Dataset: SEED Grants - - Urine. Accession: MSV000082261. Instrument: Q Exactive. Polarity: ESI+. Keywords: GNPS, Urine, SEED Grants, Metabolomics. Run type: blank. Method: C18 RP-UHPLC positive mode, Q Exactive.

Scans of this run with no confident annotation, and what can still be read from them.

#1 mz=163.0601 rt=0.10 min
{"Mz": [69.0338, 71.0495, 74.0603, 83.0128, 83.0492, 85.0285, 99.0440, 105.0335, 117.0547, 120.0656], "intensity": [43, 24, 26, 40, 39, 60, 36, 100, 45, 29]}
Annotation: Ion formula C6H11O5+; adduct and structure open. Confidence 0.99.
Assigned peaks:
- m/z 69.0338 C4H5O+ (loss of C2H6O4)
- m/z 71.0495 C4H7O+ (loss of C2H4O4)
- m/z 83.0128 C4H3O2+ (loss of C2H8O3)
- m/z 83.0492 C5H7O+ (loss of CH4O4)
- m/z 85.0285 C4H5O2+ (loss of C2H6O3)
- m/z 99.0440 C5H7O2+ (loss of CH2O2 + H2O)
- m/z 117.0547 C5H9O3+ (loss of CH2O2)

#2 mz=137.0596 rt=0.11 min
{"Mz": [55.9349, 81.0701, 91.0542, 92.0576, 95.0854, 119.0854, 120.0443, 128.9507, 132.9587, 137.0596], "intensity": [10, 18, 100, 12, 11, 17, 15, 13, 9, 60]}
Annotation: Ion formula C8H9O2+; adduct and structure open. This scan alone may not settle the call. Confidence 0.98.
Structure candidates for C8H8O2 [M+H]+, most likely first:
- Phenylacetic acid, O=C(O)Cc1ccccc1 (0.08)
- 4-oxatricyclo[4.2.1.03,7]non-1(8)-en-5-one, O=C1OC2CC3=CC2C1C3 (0.06)
- 7,7a-dihydro-4H-1-benzofuran-2-one, O=C1C=C2CC=CCC2O1 (0.05)
- not listed (0.81)
Assigned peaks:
- m/z 81.0701 C6H9+ (loss of C2O2)
- m/z 91.0542 C7H7+ (loss of CH2O2)
- m/z 137.0596 C8H9O2+ precursor

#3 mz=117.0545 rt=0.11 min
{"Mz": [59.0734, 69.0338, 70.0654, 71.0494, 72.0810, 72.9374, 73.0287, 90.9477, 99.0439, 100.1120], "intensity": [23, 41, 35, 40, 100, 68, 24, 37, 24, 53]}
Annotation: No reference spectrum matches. Formula: undetermined. Neutral losses: H2O to 99.0439, CH2O2 to 71.0494. Low-mass fragments fit 99.0439 C5H7O2+, 73.0287 C3H5O2+, 71.0494 C4H7O+, 69.0338 C4H5O+.
